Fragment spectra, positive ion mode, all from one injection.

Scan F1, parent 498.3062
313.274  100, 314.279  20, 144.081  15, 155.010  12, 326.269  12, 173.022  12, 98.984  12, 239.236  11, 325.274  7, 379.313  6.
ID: Ion formula probably C22H40N7O6+. The call may need more than this one scan. Retention time: 5.3 min.
Peaks:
- 144.081 C10H10N+
- 155.010 C5H3N2O4+
- 239.236 C16H31O+
Chance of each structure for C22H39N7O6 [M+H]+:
- CC(C)CC(NC(=O)C(CCCNC(=N)N)NC(=O)C1CCC(=O)N1)C(=O)NC(C(=O)O)C(C)C (in silico) 0.08
- CCC(C)C(NC(=O)C(CCCNC(=N)N)NC(=O)C1CCC(=O)N1)C(=O)NC(C(=O)O)C(C)C (in silico) 0.03
- none of these 0.89

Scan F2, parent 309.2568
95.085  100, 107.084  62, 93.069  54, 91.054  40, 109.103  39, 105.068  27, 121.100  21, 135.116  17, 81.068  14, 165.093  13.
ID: Ion formula probably C21H34Na+. This ion alone may not settle the call. Retention time: 5.6 min.
Peaks:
- 91.054 C7H7+
- 109.103 C8H13+

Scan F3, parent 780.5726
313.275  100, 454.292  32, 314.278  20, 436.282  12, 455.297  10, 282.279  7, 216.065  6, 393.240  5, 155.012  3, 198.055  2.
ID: Ion formula probably C41H83NO10P+. Retention time: 5.6 min.
Peaks:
- 282.279 C18H36NO+
- 313.275 C19H37O3+
- 436.282 C21H43NO6P+
- 454.292 C21H45NO7P+

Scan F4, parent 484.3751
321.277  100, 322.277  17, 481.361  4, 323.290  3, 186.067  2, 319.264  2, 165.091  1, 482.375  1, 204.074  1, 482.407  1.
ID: Ion formula probably C29H51NNaO3+. This ion alone may not settle the call. Retention time: 9.1 min.

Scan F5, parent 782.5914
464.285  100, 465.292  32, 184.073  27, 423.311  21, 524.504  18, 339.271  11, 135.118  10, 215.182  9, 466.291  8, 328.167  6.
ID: Ion formula probably C48H80NO7+. This ion alone may not settle the call. Retention time: 11.0 min.
Peaks:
- 135.118 C10H15+
- 339.271 C24H35O+
- 423.311 C25H43O5+
- 524.504 C33H66NO3+

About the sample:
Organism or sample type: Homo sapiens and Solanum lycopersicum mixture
Mass spectrometer: maXis
Preparation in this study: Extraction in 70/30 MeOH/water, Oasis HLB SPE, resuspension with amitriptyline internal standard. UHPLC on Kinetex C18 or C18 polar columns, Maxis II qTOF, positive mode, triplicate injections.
Sample: extract: 70/30 methanol/water, SPE Oasis HLB; material: mixture of human serum (NIST SRM 1950), human fecal extracts and tomato seedling extract; serum percent: 0
Title: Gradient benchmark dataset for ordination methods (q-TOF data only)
